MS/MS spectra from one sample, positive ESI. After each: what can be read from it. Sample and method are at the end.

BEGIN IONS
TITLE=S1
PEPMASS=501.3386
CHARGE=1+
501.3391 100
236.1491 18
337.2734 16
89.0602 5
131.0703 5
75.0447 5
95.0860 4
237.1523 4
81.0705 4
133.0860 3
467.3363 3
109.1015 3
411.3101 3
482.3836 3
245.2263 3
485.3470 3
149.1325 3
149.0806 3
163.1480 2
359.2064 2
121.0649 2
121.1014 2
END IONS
Ion C25H50NaO8+, likely [M+Na]+ of C25H50O8; structure open. This ion alone may not settle the call. Estimated probability 0.93. tR 5.4 min.
Peak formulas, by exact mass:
  75.0447 C3H7O2+
  81.0705 C6H9+
  89.0602 C4H9O2+
  95.0860 C7H11+
  109.1015 C8H13+
  121.0649 C8H9O+
  121.1014 C9H13+
  131.0703 C6H11O3+
  133.0860 C6H13O3+
  149.0806 C6H13O4+
  149.1325 C11H17+
  163.1480 C12H19+
  245.2263 C18H29+
  337.2734 C19H38NaO3+
  359.2064 C16H32NaO7+
  501.3391 precursor

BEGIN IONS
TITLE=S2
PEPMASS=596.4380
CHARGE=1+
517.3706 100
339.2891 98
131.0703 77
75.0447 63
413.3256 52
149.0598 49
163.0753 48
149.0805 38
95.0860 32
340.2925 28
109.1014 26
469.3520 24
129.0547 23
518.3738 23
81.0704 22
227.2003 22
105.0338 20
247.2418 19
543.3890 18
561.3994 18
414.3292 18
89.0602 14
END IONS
Best ion formula, uncertain: C30H62NO10+. This ion alone may not settle the call. Estimated probability 0.57. tR 5.4 min.
Peak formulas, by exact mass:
  75.0447 C3H7O2+
  81.0704 C6H9+
  89.0602 C4H9O2+
  95.0860 C7H11+
  105.0338 C7H5O+
  109.1014 C8H13+
  129.0547 C6H9O3+
  131.0703 C6H11O3+
  149.0598 C9H9O2+
  149.0805 C6H13O4+
  163.0753 C10H11O2+
  227.2003 C14H27O2+
  247.2418 C18H31+
  469.3520 C27H49O6+
  543.3890 C30H55O8+ (loss of 2 H2O + NH3)
  561.3994 C30H57O9+ (loss of H2O + NH3)

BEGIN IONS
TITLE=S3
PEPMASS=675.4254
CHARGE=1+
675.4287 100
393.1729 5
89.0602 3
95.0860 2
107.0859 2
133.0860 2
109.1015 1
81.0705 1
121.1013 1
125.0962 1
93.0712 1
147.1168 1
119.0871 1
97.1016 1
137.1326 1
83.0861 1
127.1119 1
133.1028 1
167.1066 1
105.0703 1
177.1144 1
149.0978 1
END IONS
Small ions: 147.1168 C11H15+, 137.1326 C10H17+, 127.1119 C8H15O+, 125.0962 C8H13O+, 121.1013 C9H13+, 109.1015 C8H13+, 107.0859 C8H11+, 105.0703 C8H9+, 97.1016 C7H13+, 95.0860 C7H11+, 89.0602 C4H9O2+, 83.0861 C6H11+, 81.0705 C6H9+. Commonly read as 89.0602 (polyethylene glycol unit), though other structures fit. tR 5.4 min.

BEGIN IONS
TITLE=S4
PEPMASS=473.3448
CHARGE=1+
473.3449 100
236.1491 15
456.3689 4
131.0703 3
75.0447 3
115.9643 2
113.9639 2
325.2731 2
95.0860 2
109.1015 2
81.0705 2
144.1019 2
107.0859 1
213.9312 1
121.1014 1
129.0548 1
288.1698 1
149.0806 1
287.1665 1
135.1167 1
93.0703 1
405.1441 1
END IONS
The ion is C24H50NaO7+. This ion alone may not settle the call. tR 5.4 min.

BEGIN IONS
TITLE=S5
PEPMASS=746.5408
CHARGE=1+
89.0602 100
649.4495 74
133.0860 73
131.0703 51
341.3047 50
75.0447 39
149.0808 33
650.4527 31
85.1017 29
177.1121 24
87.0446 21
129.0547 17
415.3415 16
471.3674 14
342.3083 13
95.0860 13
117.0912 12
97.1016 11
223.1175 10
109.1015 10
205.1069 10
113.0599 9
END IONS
Small ions: 117.0912 C6H13O2+, 113.0599 C6H9O2+, 109.1015 C8H13+, 97.1016 C7H13+, 95.0860 C7H11+, 89.0602 C4H9O2+, 87.0446 C4H7O2+, 85.1017 C6H13+, 75.0447 C3H7O2+. Commonly read as 89.0602 (polyethylene glycol unit), though other structures fit. tR 5.5 min.

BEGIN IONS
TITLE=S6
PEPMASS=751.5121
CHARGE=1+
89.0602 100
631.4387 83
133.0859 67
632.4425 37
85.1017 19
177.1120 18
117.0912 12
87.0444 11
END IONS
Small ions: 117.0912 C6H13O2+, 89.0602 C4H9O2+, 87.0444 C4H7O2+, 85.1017 C6H13+. Commonly read as 89.0602 (polyethylene glycol unit), though other structures fit. tR 5.5 min.

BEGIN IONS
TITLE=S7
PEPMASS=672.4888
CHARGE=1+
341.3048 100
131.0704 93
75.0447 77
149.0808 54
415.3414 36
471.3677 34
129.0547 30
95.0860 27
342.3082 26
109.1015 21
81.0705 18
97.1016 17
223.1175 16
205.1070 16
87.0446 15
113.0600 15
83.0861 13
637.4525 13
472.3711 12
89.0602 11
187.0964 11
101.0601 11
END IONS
[M+NH4]+ of C33H66O12; a weak lead is CCCCCCCCCCCCCCCCCC(=O)OCC(O)COCC(O)COCC(O)COCC(O)COCC(O)CO or something close to it. Likely class: Glycerolipids. Estimated probability 0.52. tR 5.5 min.
Chance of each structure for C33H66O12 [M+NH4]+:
  CCCCCCCCCCCCCCCCCC(=O)OCC(O)COCC(O)COCC(O)COCC(O)COCC(O)CO 35%
  CC(C)CCCCCCCCCCCCCCC(=O)OCC(O)COCC(O)COCC(O)COCC(O)COCC(O)CO (in silico) 3%
  not listed 62%
Peak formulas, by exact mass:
  75.0447 C3H7O2+
  81.0705 C6H9+
  83.0861 C6H11+
  87.0446 C4H7O2+
  89.0602 C4H9O2+
  95.0860 C7H11+
  97.1016 C7H13+
  101.0601 C5H9O2+
  109.1015 C8H13+
  113.0600 C6H9O2+
  129.0547 C6H9O3+
  131.0704 C6H11O3+
  149.0808 C6H13O4+
  187.0964 C9H15O4+
  205.1070 C9H17O5+
  223.1175 C9H19O6+
  341.3048 C21H41O3+
  637.4525 C33H65O11+ (loss of H2O + NH3)

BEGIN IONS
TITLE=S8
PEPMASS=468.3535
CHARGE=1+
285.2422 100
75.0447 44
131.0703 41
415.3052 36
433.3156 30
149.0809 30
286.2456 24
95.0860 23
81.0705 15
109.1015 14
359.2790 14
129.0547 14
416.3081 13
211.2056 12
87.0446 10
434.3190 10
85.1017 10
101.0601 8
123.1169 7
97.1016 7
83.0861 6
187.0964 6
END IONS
Best ion formula, uncertain: C23H50NO8+. This ion alone may not settle the call. Estimated probability 0.89. tR 5.3 min.
Peak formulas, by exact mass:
  75.0447 C3H7O2+
  81.0705 C6H9+
  83.0861 C6H11+
  85.1017 C6H13+
  87.0446 C4H7O2+
  95.0860 C7H11+
  97.1016 C7H13+
  101.0601 C5H9O2+
  109.1015 C8H13+
  123.1169 C9H15+
  129.0547 C6H9O3+
  131.0703 C6H11O3+
  149.0809 C6H13O4+
  187.0964 C9H15O4+
  211.2056 C14H27O+
  359.2790 C20H39O5+
  415.3052 C23H43O6+ (loss of 2 H2O + NH3)
  433.3156 C23H45O7+ (loss of H2O + NH3)

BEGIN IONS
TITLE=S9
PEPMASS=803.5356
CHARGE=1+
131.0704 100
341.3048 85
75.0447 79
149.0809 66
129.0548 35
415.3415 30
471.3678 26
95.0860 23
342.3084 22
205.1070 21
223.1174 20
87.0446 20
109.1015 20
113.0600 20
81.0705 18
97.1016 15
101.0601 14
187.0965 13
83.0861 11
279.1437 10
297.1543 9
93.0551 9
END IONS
Small ions: 131.0704 C6H11O3+, 129.0548 C6H9O3+, 113.0600 C6H9O2+, 109.1015 C8H13+, 101.0601 C5H9O2+, 97.1016 C7H13+, 95.0860 C7H11+, 93.0551 C3H9O3+, 87.0446 C4H7O2+, 83.0861 C6H11+, 81.0705 C6H9+, 75.0447 C3H7O2+. tR 5.4 min.

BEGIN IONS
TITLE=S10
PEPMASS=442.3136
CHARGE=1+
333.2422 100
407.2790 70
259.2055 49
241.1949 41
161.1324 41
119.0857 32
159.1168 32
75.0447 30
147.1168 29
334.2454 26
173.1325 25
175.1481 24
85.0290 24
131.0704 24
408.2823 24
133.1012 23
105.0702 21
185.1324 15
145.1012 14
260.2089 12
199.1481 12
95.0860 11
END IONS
Small ions: 173.1325 C13H17+, 161.1324 C12H17+, 159.1168 C12H15+, 147.1168 C11H15+, 145.1012 C11H13+, 133.1012 C10H13+, 131.0704 C6H11O3+, 119.0857 C9H11+, 105.0702 C8H9+, 95.0860 C7H11+, 85.0290 C4H5O2+, 75.0447 C3H7O2+. tR 5.3 min.

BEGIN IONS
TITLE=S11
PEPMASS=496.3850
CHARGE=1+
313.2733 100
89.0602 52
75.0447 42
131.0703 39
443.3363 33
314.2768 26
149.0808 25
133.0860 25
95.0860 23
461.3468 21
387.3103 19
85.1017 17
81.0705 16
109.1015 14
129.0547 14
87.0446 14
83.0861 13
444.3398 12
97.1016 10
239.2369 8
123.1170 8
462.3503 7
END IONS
Best ion formula, uncertain: C25H54NO8+. This ion alone may not settle the call. Estimated probability 0.84. tR 5.5 min.
Peak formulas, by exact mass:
  75.0447 C3H7O2+
  81.0705 C6H9+
  83.0861 C6H11+
  85.1017 C6H13+
  87.0446 C4H7O2+
  89.0602 C4H9O2+
  95.0860 C7H11+
  97.1016 C7H13+
  109.1015 C8H13+
  123.1170 C9H15+
  129.0547 C6H9O3+
  131.0703 C6H11O3+
  133.0860 C6H13O3+
  149.0808 C6H13O4+
  239.2369 C16H31O+
  387.3103 C22H43O5+
  443.3363 C25H47O6+ (loss of 2 H2O + NH3)
  461.3468 C25H49O7+ (loss of H2O + NH3)

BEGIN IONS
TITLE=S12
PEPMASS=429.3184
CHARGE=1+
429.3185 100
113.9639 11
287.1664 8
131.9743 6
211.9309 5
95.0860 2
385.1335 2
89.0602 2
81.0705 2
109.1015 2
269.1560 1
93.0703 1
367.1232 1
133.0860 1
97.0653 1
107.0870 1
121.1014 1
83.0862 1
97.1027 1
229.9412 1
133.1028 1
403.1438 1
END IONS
Small ions: 121.1014 C9H13+, 109.1015 C8H13+, 97.0653 C6H9O+, 95.0860 C7H11+, 93.0703 C7H9+, 89.0602 C4H9O2+, 83.0862 C6H11+, 81.0705 C6H9+. Commonly read as 89.0602 (polyethylene glycol unit), though other structures fit. tR 5.4 min.

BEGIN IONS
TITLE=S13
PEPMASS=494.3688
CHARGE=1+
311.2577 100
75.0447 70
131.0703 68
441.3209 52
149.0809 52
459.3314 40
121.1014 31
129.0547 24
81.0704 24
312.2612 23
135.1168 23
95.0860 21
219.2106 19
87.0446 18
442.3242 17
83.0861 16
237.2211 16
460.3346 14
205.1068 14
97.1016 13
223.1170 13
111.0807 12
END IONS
Precursor loses H2O + NH3 to 459.3314. Small ions: 135.1168 C10H15+, 121.1014 C9H13+, 111.0807 C7H11O+, 97.1016 C7H13+, 95.0860 C7H11+, 87.0446 C4H7O2+, 83.0861 C6H11+, 81.0704 C6H9+, 75.0447 C3H7O2+. Formula candidates: C25H52NO8+, score 0.46. tR 5.4 min.

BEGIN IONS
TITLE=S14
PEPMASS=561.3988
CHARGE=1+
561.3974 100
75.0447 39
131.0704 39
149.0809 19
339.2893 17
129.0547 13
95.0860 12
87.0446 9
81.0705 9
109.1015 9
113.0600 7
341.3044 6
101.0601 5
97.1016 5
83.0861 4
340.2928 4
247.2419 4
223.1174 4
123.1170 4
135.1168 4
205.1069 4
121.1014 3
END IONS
Ion C30H57O9+, likely [M+H]+ of C30H56O9; structure open. Likely class: Glycerolipids. Estimated probability 0.85. tR 5.5 min.
Peak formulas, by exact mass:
  75.0447 C3H7O2+
  81.0705 C6H9+
  83.0861 C6H11+
  87.0446 C4H7O2+
  95.0860 C7H11+
  97.1016 C7H13+
  101.0601 C5H9O2+
  109.1015 C8H13+
  113.0600 C6H9O2+
  121.1014 C9H13+
  123.1170 C9H15+
  129.0547 C6H9O3+
  131.0704 C6H11O3+
  135.1168 C10H15+
  149.0809 C6H13O4+
  205.1069 C9H17O5+
  223.1174 C9H19O6+
  247.2419 C18H31+
  339.2893 C21H39O3+
  341.3044 C21H41O3+
  561.3974 precursor

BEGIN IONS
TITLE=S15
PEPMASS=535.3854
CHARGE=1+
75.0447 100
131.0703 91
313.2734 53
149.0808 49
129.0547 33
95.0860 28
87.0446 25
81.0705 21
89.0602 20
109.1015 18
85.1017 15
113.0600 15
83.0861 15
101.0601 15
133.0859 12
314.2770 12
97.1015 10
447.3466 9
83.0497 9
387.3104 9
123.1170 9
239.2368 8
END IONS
Best ion formula, uncertain: C28H55O9+. This ion alone may not settle the call. Estimated probability 0.62. tR 5.4 min.
Peak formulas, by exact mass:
  75.0447 C3H7O2+
  81.0705 C6H9+
  83.0497 C5H7O+
  83.0861 C6H11+
  85.1017 C6H13+
  87.0446 C4H7O2+
  89.0602 C4H9O2+
  95.0860 C7H11+
  97.1015 C7H13+
  101.0601 C5H9O2+
  109.1015 C8H13+
  113.0600 C6H9O2+
  123.1170 C9H15+
  129.0547 C6H9O3+
  131.0703 C6H11O3+
  133.0859 C6H13O3+
  149.0808 C6H13O4+
  239.2368 C16H31O+
  313.2734 C19H37O3+
  387.3104 C22H43O5+

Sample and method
Organism or sample type: Homo sapiens
Instrument: Q Exactive
Preparation in this study: Swabs with prewashed 50% ethanol, data dependent MS/MS on a Q Exactive.
Material: skin or object surface swab
Extract: 50% ethanol swab
Dataset: MS Group 4 Person 4.1 through 4.4
